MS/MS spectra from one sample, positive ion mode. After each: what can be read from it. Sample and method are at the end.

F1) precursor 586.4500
{89.060, 100} "C4H9O2+"
{133.086, 66} "C6H13O3+"
{69.070, 32} "C5H9+"
{111.117, 25} "C8H15+"
{177.113, 21} "C8H17O4+"
{83.085, 18} "C6H11+"
{97.101, 17} "C7H13+"
{55.055, 13} "C4H7+"
{149.060, 11} "C9H9O2+"
{57.070, 11} "C4H9+"
{95.085, 11} "C7H11+"
{87.044, 11} "C4H7O2+"
{125.132, 6} "C9H17+"
{447.345, 5}
{81.070, 5} "C6H9+"
{109.101, 4} "C8H13+"
ID: [M+NH4]+ of C29H60O10; a weak lead is CCCCCCCCCCCOCCOCCOCCOCCOCCOCCOCCOCCOCCO or something close to it. Estimated probability 0.52. Elutes at 5.3 min.
Candidates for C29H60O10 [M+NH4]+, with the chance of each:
  CCCCCCCCCCCC(O)COCCOCCOCCOCCOCCOCCOCCOCCO (in silico): 11%
  CCCCCCCCCCCOCCOCCOCCOCCOCCOCCOCCOCCOCCO: 5%
  none of these: 84%

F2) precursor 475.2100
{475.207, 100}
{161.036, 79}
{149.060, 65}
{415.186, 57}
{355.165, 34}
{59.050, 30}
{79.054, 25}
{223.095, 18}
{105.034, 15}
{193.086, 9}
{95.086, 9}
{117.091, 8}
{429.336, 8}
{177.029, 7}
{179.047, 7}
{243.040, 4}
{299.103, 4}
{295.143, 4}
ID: Low-mass fragments fit 117.091 C6H13O2+, 95.086 C7H11+, 79.054 C6H7+, 59.050 C3H7O+. Formula: undetermined. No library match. Elutes at 5.4 min.

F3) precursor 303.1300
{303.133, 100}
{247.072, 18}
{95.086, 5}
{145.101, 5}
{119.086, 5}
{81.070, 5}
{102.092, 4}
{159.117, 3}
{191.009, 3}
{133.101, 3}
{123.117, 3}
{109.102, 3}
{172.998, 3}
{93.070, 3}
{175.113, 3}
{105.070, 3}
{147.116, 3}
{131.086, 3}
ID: Low-mass fragments fit 145.101 C11H13+, 133.101 C10H13+, 131.086 C10H11+, 123.117 C9H15+, 119.086 C9H11+, 109.102 C8H13+, 102.092 C5H12NO+, 95.086 C7H11+, 93.070 C7H9+, 81.070 C6H9+. Formula: undetermined. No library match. Elutes at 5.0 min.

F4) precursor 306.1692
{306.171, 100} "C17H24NO4+ (precursor)"
{180.102, 14} "C10H14NO2+"
{278.175, 12} "C16H24NO3+ (loss of CO)"
{185.136, 12}
{81.070, 7} "C6H9+"
{105.070, 6} "C8H9+"
{289.181, 6}
{135.080, 6} "C9H11O+"
{71.086, 6} "C5H11+"
{105.034, 6} "C7H5O+"
{250.107, 6} "C13H16NO4+ (loss of C4H8)"
{99.081, 5} "C6H11O+"
{107.086, 5} "C8H11+"
{119.086, 5} "C9H11+"
{135.117, 5} "C10H15+"
{93.070, 5} "C7H9+"
{133.101, 5} "C10H13+"
{149.060, 5} "C9H9O2+"
ID: Ion formula probably C17H24NO4+. Estimated probability 0.58. Elutes at 4.9 min.
Candidates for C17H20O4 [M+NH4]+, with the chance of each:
  Cc1cc(Cc2cc(C)c(O)c(CO)c2)cc(CO)c1O: 14%
  none of these: 86%

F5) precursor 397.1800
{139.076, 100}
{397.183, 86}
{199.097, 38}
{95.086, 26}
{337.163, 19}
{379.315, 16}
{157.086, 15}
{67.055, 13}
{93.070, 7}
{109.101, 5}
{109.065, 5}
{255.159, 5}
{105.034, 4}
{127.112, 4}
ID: Low-mass fragments fit 157.086 C8H13O3+, 109.101 C8H13+, 95.086 C7H11+, 93.070 C7H9+, 67.055 C5H7+. Formula: undetermined. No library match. Elutes at 5.4 min.

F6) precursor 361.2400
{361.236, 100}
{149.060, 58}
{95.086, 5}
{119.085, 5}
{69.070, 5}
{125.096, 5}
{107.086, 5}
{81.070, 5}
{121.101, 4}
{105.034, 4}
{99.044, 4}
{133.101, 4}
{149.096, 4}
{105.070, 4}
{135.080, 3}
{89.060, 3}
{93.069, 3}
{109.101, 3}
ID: Formula candidates: C19H37O4S+ (93% of fragment height). The first would be C19H36O4S as [M+H]+. Assuming C19H37O4S+: peaks explained: 149.096 C10H13O+, 149.060 C9H9O2+, 135.080 C9H11O+, 133.101 C10H13+, 125.096 C8H13O+, 121.101 C9H13+, 119.085 C9H11+, 109.101 C8H13+, 107.086 C8H11+, 105.070 C8H9+, 105.034 C7H5O+, 99.044 C5H7O2+, 95.086 C7H11+, 93.069 C7H9+, 81.070 C6H9+, 69.070 C5H9+. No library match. Elutes at 5.3 min.

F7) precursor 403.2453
{403.245, 100} "C22H36NaO5+ (precursor)"
{107.086, 7} "C8H11+"
{202.108, 5}
{121.101, 5} "C9H13+"
{322.958, 4}
{57.071, 4} "C4H9+"
{81.070, 4} "C6H9+"
{149.060, 4} "C9H9O2+"
{362.693, 4}
{191.772, 4}
{95.050, 4} "C6H7O+"
{356.206, 4}
{263.805, 4}
{93.070, 3} "C7H9+"
{97.065, 3} "C6H9O+"
{55.909, 3}
ID: Ion formula probably C22H36NaO5+. Estimated probability 0.61. Elutes at 5.1 min.

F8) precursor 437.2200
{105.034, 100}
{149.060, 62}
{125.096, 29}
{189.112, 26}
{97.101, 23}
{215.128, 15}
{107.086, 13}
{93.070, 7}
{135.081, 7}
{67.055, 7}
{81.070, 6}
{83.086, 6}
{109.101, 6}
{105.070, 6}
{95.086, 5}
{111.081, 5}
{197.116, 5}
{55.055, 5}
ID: Low-mass fragments fit 135.081 C9H11O+, 125.096 C8H13O+, 111.081 C7H11O+, 109.101 C8H13+, 107.086 C8H11+, 105.070 C8H9+, 97.101 C7H13+, 95.086 C7H11+, 93.070 C7H9+, 83.086 C6H11+, 81.070 C6H9+, 67.055 C5H7+. Formula: undetermined. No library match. Elutes at 5.0 min.

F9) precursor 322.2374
{62.061, 100} "C2H8NO+"
{266.175, 90} "C15H24NO3+ (loss of C4H8)"
{210.113, 79} "C11H16NO3+"
{163.112, 22} "C11H15O+"
{57.070, 17} "C4H9+"
{149.060, 11} "C9H9O2+"
{322.241, 8} "C19H32NO3+ (precursor)"
{219.175, 7} "C15H23O+"
{267.179, 5}
{165.089, 5}
{260.201, 5} "C17H26NO+ (loss of C2H6O2)"
{107.049, 5} "C7H7O+"
ID: [M+H]+ of C19H31NO3; a weak lead is CC(C)(C)c1cc(CCC(=O)NCCO)cc(C(C)(C)C)c1O or something close to it. Estimated probability 0.50. Elutes at 5.1 min.
Candidates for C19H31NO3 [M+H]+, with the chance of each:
  CC(C)(C)c1cc(CCC(=O)NCCO)cc(C(C)(C)C)c1O: 40%
  CC(C)(C)c1cc(CCC(=O)OCCN)cc(C(C)(C)C)c1O (in silico): 5%
  none of these: 55%

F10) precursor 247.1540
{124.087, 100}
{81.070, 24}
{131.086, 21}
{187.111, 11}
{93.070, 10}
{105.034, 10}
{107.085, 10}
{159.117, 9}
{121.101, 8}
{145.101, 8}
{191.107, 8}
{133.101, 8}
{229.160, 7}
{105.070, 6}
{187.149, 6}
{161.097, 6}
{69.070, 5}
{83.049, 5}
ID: Ion formula probably C12H23O5+. This spectrum alone may not be enough to confirm it. Elutes at 5.1 min.

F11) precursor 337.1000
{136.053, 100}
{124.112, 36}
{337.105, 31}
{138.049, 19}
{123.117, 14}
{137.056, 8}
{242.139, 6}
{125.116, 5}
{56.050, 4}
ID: Low-mass fragments fit 124.112 C8H14N+, 123.117 C9H15+. Formula candidates: C19H17N2O2S+ (81% of fragment height). The first would be C19H16N2O2S as [M+H]+. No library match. Elutes at 5.3 min.

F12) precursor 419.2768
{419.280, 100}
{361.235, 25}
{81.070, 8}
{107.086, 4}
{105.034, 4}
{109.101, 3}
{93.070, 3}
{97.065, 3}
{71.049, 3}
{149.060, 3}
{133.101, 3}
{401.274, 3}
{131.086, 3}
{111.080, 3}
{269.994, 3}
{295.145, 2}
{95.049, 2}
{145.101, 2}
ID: Low-mass fragments fit 145.101 C11H13+, 133.101 C10H13+, 109.101 C8H13+, 107.086 C8H11+, 97.065 C6H9O+, 93.070 C7H9+, 81.070 C6H9+, 71.049 C4H7O+. Formula: undetermined. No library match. Elutes at 4.8 min.

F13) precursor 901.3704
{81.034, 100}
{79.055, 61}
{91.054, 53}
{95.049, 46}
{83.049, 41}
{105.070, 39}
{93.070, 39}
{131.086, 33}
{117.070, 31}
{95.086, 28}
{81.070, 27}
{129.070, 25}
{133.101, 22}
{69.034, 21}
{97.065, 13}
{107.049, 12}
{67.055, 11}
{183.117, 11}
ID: Low-mass fragments fit 133.101 C10H13+, 131.086 C10H11+, 129.070 C10H9+, 117.070 C9H9+, 107.049 C7H7O+, 105.070 C8H9+, 97.065 C6H9O+, 95.086 C7H11+, 93.070 C7H9+, 91.054 C7H7+, 83.049 C5H7O+, 81.070 C6H9+, 81.034 C5H5O+, 79.055 C6H7+, 69.034 C4H5O+, 67.055 C5H7+. Commonly read as 91.054 (benzyl or tropylium), though other structures fit. Formula: undetermined. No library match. Elutes at 4.8 min.

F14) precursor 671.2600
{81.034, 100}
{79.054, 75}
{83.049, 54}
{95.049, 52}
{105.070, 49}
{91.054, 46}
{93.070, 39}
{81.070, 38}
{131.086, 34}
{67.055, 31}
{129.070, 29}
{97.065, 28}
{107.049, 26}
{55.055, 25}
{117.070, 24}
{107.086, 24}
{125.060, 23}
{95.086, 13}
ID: Low-mass fragments fit 131.086 C10H11+, 129.070 C10H9+, 125.060 C7H9O2+, 117.070 C9H9+, 107.086 C8H11+, 107.049 C7H7O+, 105.070 C8H9+, 97.065 C6H9O+, 95.086 C7H11+, 95.049 C6H7O+, 93.070 C7H9+, 91.054 C7H7+, 83.049 C5H7O+, 81.070 C6H9+, 81.034 C5H5O+, 79.054 C6H7+, 67.055 C5H7+, 55.055 C4H7+. Commonly read as 91.054 (benzyl or tropylium), though other structures fit. Formula candidates: C24H47O21+ (100% of fragment height); C25H43N4O17+ (100% of fragment height); C37H39N2O10+ (100% of fragment height). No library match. Elutes at 4.7 min.

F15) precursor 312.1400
{86.060, 100} "C4H8NO+"
{120.048, 50} "C4H10NOS+"
{114.961, 41} "H4O3PS+"
{95.086, 13} "C7H11+"
{125.096, 12} "C8H13O+"
{200.014, 11} "C4H11NO4PS+"
{93.070, 11} "C7H9+"
{107.086, 11} "C8H11+"
{109.101, 10} "C8H13+"
{171.024, 6} "C4H12O3PS+"
{145.101, 6} "C11H13+"
{99.081, 6} "C6H11O+"
{294.207, 6}
{55.018, 5} "C3H3O+"
{70.995, 5} "C3H3S+"
{81.070, 5} "C6H9+"
{69.070, 5} "C5H9+"
{111.081, 5} "C7H11O+"
ID: Ion C12H27NO4PS+, likely [M+H]+ of C12H26NO4PS; structure open. Estimated probability 0.89. Elutes at 4.6 min.

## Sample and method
Species: Homo sapiens
Acquired on: Q Exactive
Preparation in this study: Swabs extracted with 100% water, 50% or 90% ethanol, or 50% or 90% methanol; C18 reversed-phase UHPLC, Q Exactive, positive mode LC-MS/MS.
This injection: method: C18 RP-UHPLC Q Exactive positive; material: feces; extract: 100% water; swab type: S2
Study: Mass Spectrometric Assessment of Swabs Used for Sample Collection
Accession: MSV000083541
